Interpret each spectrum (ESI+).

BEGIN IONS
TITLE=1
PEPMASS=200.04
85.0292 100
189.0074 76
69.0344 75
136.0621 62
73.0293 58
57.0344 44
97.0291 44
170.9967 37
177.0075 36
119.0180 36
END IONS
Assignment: By mass alone: 97.0291 C5H5O2+, 85.0292 C4H5O2+, 73.0293 C3H5O2+, 69.0344 C4H5O+, 57.0344 C3H5O+. Formula: undetermined. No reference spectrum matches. Observed at 0.9 min. Collision energy 30.

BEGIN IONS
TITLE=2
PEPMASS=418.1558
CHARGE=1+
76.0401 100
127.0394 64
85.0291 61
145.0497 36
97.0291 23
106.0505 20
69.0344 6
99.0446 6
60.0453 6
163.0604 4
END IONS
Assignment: By mass alone: 106.0505 C3H8NO3+, 97.0291 C5H5O2+, 85.0291 C4H5O2+, 76.0401 C2H6NO2+, 69.0344 C4H5O+, 60.0453 C2H6NO+. Formula: undetermined. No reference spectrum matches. Observed at 0.9 min. Collision energy 30.

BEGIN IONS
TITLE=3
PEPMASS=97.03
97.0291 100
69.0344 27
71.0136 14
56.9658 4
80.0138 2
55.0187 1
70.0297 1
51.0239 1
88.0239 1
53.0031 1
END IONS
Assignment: By mass alone: 71.0136 C3H3O2+, 69.0344 C4H5O+, 55.0187 C3H3O+. Formula: undetermined. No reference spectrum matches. Observed at 0.9 min. Collision energy 30.

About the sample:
Source: Zea mays
Acquired on: Thermo Q Exactive Orbitrap
Time: 16 days after pollination
Material: Maize kernel
Method: positive mode
Treatment: control temperature (normal day / normal night)
Sample: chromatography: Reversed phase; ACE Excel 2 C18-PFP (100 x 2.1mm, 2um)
Dataset: 2014 Biotron Experiment Metabolites
